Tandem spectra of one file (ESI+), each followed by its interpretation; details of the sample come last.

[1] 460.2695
69.0338:4 85.0285:2 91.0545:6[C7H7+] 105.0703:1 107.0858:23[C8H11+] 119.0858:100[C9H11+] 133.0649:1 135.0807:17[C9H11O+] 281.1383:6[C15H21O5+ (loss of C11H17NO)] 295.1194:1 415.2122:41[C24H31O6+ (loss of C2H7N)] 460.2699:32[C26H38NO6+ precursor]
Assignment: Tentative composition C26H38NO6+. A better scan would help confirm this. Observed at 17.4 min.

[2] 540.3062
60.0812:5[C3H10N+] 85.0551:3 86.0965:6[C5H12N+] 104.1072:38[C5H14NO+] 216.8200:3 481.2340:32[C23H39NaO7P+ (loss of C3H9N)] 540.3066:100[C26H48NNaO7P+ precursor]
Assignment: C26H48NNaO7P+; most likely C26H48NO7P as [M+Na]+. No structure assigned. Likely class: Glycerophospholipids. Observed at 17.4 min.

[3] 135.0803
61.0018:4 71.0294:4 91.0547:26[C7H7+ (loss of C2H4O)] 91.0595:4 105.0699:18[C8H9+ (loss of CH2O)] 107.0857:100[C8H11+ (loss of CO)] 119.0603:5 135.0805:18[C9H11O+ precursor]
Assignment: C9H11O+; most likely C9H10O as [M+H]+. No structure assigned. Likely class: Benzene and substituted derivatives. Observed at 17.5 min.
Candidates for C9H10O [M+H]+, with the chance of each: 3,4-Dimethylbenzaldehyde, Cc1ccc(C=O)cc1C 0.15; 2,4-Dimethylbenzaldehyde, Cc1ccc(C=O)c(C)c1 0.07; 3,5-Dimethylbenzaldehyde, Cc1cc(C)cc(C=O)c1 0.04; not listed 0.74

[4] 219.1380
79.0541:1 91.0543:6[C7H7+ (loss of C7H12O2)] 93.0701:1 105.0698:6[C8H9+ (loss of C6H10O2)] 115.0544:1 117.0700:11[C9H9+ (loss of C5H10O2)] 119.0859:7[C9H11+ (loss of C5H8O2)] 122.1446:1 128.0622:2 129.0698:7[C10H9+ (loss of C4H10O2)] 130.0776:5 131.0858:13[C10H11+ (loss of C4H8O2)] 133.1013:3[C10H13+ (loss of C4H6O2)] 143.0859:8[C11H11+ (loss of C3H8O2)] 144.0937:6[C11H12+•] 145.1013:15[C11H13+ (loss of C3H6O2)] 147.1169:3[C11H15+ (loss of C3H4O2)] 158.1098:1 159.1169:7[C12H15+ (loss of C2H4O2)] 173.1325:18[C13H17+ (loss of CH2O2)] 187.1484:5 201.1276:56[C14H17O+ (loss of H2O)] 219.1381:100[C14H19O2+ precursor]
Assignment: Tentatively Pterosin B, Cc1cc2c(c(C)c1CCO)C(=O)C(C)C2 or a related isomer (C14H18O2, [M+H]+). Observed at 17.6 min.
Candidates for C14H18O2 [M+H]+, with the chance of each: Pterosin B, Cc1cc2c(c(C)c1CCO)C(=O)C(C)C2 0.46; 5-ethyl-3-hydroxy-3,8-dimethyl-1,2-dihydroazulen-6-one, CCc1cc2c(c(C)cc1=O)CCC2(C)O 0.03; not listed 0.51

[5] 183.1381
55.0547:7[C4H7+ (loss of C7H12O2)] 57.0338:5[C3H5O+ (loss of C8H14O)] 57.0705:7[C4H9+ (loss of C7H10O2)] 67.0547:11[C5H7+ (loss of C6H12O2)] 69.0702:8[C5H9+ (loss of C6H10O2)] 81.0701:30[C6H9+ (loss of C5H10O2)] 85.0648:9[C5H9O+ (loss of C6H10O)] 95.0491:13[C6H7O+ (loss of C5H12O)] 95.0857:43[C7H11+ (loss of C4H8O2)] 105.0338:100 105.1345:6 109.0649:8[C7H9O+ (loss of C4H10O)] 109.1012:11[C8H13+ (loss of C3H6O2)] 113.0603:7[C6H9O2+ (loss of C5H10)] 118.9676:35 123.0807:12[C8H11O+ (loss of C3H8O)] 137.1325:62[C10H17+ (loss of CH2O2)] 138.8839:7 141.9835:14 165.1274:45[C11H17O+ (loss of H2O)] 183.1382:91[C11H19O2+ precursor]
Assignment: Tentative composition C11H19O2+. Observed at 17.6 min.
Candidates for C11H18O2 [M+H]+, with the chance of each: 1,5,8,8-tetramethyl-3-oxabicyclo[3.2.1]octan-2-one, CC12CCC(C)(C(=O)OC1)C2(C)C 0.08; Isobornyl formate, CC1(C)C2CCC1(C)C(OC=O)C2 0.03; not listed 0.89

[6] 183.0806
50.9363:1 57.0704:2 59.9306:3 72.9377:1 81.0701:3 95.0492:10[C6H7O+ (loss of C7H4)] 95.0857:5 97.0290:2 105.0337:100[C7H5O+ benzoyl] 113.9639:4 118.9676:11 123.0808:2 137.1327:8 141.9837:1 165.1281:2 183.0808:28[C13H11O+ precursor]
Assignment: Likely Benzophenone, O=C(c1ccccc1)c1ccccc1 (C13H10O, [M+H]+). Likely class: Benzene and substituted derivatives. Observed at 17.6 min.
Candidates for C13H10O [M+H]+, with the chance of each: Benzophenone, O=C(c1ccccc1)c1ccccc1 0.89; not listed 0.11

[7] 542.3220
55.0547:3[C4H7+] 57.0337:2[C3H5O+] 67.0545:7[C5H7+] 69.0700:2[C5H9+] 71.0730:2 79.0543:2[C6H7+] 81.0700:8[C6H9+] 85.9355:1 86.0963:13[C5H12N+] 93.0703:2[C7H9+] 95.0859:3[C7H11+] 104.1070:2[C5H14NO+] 109.1015:2[C8H13+] 146.9818:9[C2H5NaO4P+] 337.2737:2[C21H37O3+] 483.2494:40[C23H41NaO7P+ (loss of C3H9N)] 499.7928:2 542.3226:100[C26H50NNaO7P+ precursor]
Assignment: Probably LPC 18:2, C26H50NO7P, as [M+Na]+. Observed at 17.7 min.

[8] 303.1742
230.1103:7[C18H14+•] 244.1248:13[C19H16+•] 259.1482:12[C20H19+ (loss of C2H4O)] 303.1736:100[C22H23O+ precursor]
Assignment: Composition C22H23O+; not identified further. A better scan would help confirm this. Observed at 17.8 min.

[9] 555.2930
55.0548:4[C4H7+] 57.0703:18[C4H9+] 71.0857:6[C5H11+] 95.0858:6[C7H11+] 98.9844:59[H4O4P+] 133.8301:5 155.0105:30[C3H8O5P+] 239.2355:6 261.1766:4 280.2876:5 313.2745:100[C19H37O3+] 317.0637:5[C9H18O10P+] 333.0701:4 337.8537:4 393.2406:17[C19H38O6P+ (loss of C6H10O5)] 537.2814:32 555.2908:19[C25H48O11P+ precursor]
Assignment: A weak lead: LPI 16:0, C25H49O12P, [M+H-H2O]+. Observed at 17.8 min.

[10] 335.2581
50.9741:2 57.0340:4[C3H5O+] 67.0544:13[C5H7+] 69.0702:2[C5H9+] 76.0701:2 79.0546:10[C6H7+] 81.0701:17[C6H9+] 81.0745:2 91.0543:4[C7H7+] 93.0702:9[C7H9+] 95.0857:8[C7H11+] 107.0856:4[C8H11+] 109.1008:2[C8H13+] 131.9344:3 133.9096:3 163.1472:2 214.9297:2 243.2112:4[C18H27+ (loss of C3H8O3)] 261.2225:3[C18H29O+ (loss of C3H6O2)] 286.7523:2 335.2581:100[C21H35O3+ precursor]
Assignment: A weak lead: MG 18:3, C21H36O4, [M+H-H2O]+. Observed at 18.0 min.

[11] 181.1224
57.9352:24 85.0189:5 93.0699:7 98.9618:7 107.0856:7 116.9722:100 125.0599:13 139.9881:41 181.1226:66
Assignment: Composition C11H17O2+; not identified further. A better scan would help confirm this. Some main peaks are unassigned, so the spectrum may be mixed. Observed at 18.0 min.

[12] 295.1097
54.9516:4 91.0543:5[C7H7+] 105.0700:10[C8H9+ (loss of C8H11ClO3)] 115.0541:7[C9H7+ (loss of C7H13ClO3)] 117.0701:9[C9H9+ (loss of C7H11ClO3)] 128.0623:8[C10H8+•] 131.0856:6[C10H11+ (loss of C6H9ClO3)] 133.1011:6[C10H13+ (loss of C6H7ClO3)] 143.0856:19[C11H11+ (loss of C5H9ClO3)] 145.1014:9[C11H13+ (loss of C5H7ClO3)] 157.1010:17[C12H13+ (loss of C4H7ClO3)] 160.0882:7[C11H12O+•] 171.0801:6[C12H11O+ (loss of C4H9ClO2)] 171.1167:6[C13H15+ (loss of C3H5ClO3)] 173.0963:26[C12H13O+ (loss of C4H7ClO2)] 199.1118:22[C14H15O+ (loss of C2H5ClO2)] 221.1082:5 235.0887:20[C14H16ClO+ (loss of C2H4O2)] 249.1056:6 265.0993:28[C15H18ClO2+ (loss of CH2O)] 295.1104:100[C16H20ClO3+ precursor]
Assignment: Tentative composition C16H20ClO3+. Observed at 18.1 min.

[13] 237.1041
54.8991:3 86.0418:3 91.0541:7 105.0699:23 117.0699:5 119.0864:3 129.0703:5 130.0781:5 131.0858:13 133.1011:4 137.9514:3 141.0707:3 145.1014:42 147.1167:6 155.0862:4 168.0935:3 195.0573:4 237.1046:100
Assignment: Ranked ion formulas (unconfirmed): C14H18ClO+, score 0.67; C13H18O2P+, score 0.11; C15H18K+, score 0.09. Under C14H18ClO+: peaks explained: 195.0573 C11H12ClO+, 155.0862 C12H11+, 147.1167 C11H15+, 145.1014 C11H13+, 141.0707 C11H9+, 133.1011 C10H13+, 131.0858 C10H11+, 129.0703 C10H9+, 119.0864 C9H11+, 117.0699 C9H9+, 105.0699 C8H9+, 91.0541 C7H7+. Mass differences fit C3H6 to 195.0573. Observed at 18.1 min.

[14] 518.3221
51.9330:1 57.0703:3[C4H9+] 58.0656:1 60.0811:3[C3H10N+] 71.0733:2 71.0858:1 86.0966:11[C5H12N+] 95.0855:1 104.1072:51[C5H14NO+] 146.9821:1 171.0535:1 328.3464:1 362.9714:1 459.2487:36[C21H41NaO7P+ (loss of C3H9N)] 463.8414:1 518.3226:100[C24H50NNaO7P+ precursor]
Assignment: Probably LPC 16:0, C24H50NO7P, as [M+Na]+. Observed at 18.2 min.

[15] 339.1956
55.0547:35[C4H7+] 55.9223:4 57.0703:25[C4H9+] 67.0544:7[C5H7+] 69.0701:43[C5H9+] 70.0734:7 71.0856:8[C5H11+] 81.0701:10[C6H9+] 82.0736:5 83.0856:26[C6H11+] 91.0544:20[C7H7+] 93.0704:6[C7H9+] 95.0856:10[C7H11+] 97.1012:19[C7H13+] 100.0759:5 105.0697:21[C8H9+] 109.1016:7[C8H13+] 114.0913:5 117.0698:6[C9H9+] 119.0857:28[C9H11+] 131.0857:20[C10H11+] 133.1010:5[C10H13+] 143.0854:8[C11H11+ (loss of C11H16O3)] 145.1012:6[C11H13+ (loss of C11H14O3)] 150.1360:8 161.0962:51[C11H13O+ (loss of C11H14O2)] 163.7961:5 222.7702:4 255.2523:6 304.3087:42 322.3188:100 339.1955:30[C22H27O3+ precursor]
Assignment: Composition C22H27O3+; not identified further. Another ion of the same compound would help confirm this. Observed at 18.2 min.

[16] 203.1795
85.0343:3 105.0700:6[C8H9+ (loss of C7H14)] 119.0857:18[C9H11+ (loss of C6H12)] 128.0614:4 133.1015:4[C10H13+ (loss of C5H10)] 145.1013:9[C11H13+ (loss of C4H10)] 147.1165:36[C11H15+ (loss of C4H8)] 159.1171:5[C12H15+ (loss of C3H8)] 173.1322:7[C13H17+ (loss of C2H6)] 175.1481:8[C13H19+ (loss of C2H4)] 175.9136:5 203.1799:100[C15H23+ precursor]
Assignment: [M+H-H2O]+ of C15H24O; best candidate, uncertain: 2,6-di-tert-butyl-4-methylphenol, Cc1cc(C(C)(C)C)c(O)c(C(C)(C)C)c1. Observed at 18.2 min.
Candidates for C15H24O [M+H-H2O]+, with the chance of each: 2,6-di-tert-butyl-4-methylphenol, Cc1cc(C(C)(C)C)c(O)c(C(C)(C)C)c1 0.56; not listed 0.44

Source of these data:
Organism: Camellia sinensis
MS platform: Thermo Q-Exactive Focus
Preparation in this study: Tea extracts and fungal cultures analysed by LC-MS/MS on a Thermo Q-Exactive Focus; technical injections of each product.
Run details: treatment: Hezhou rice pudding tea; material: dark tea leaves; factory: Guangxi Hezhou Tianzhou Tea Industry Co. Ltd; time: 1 years storage
Project: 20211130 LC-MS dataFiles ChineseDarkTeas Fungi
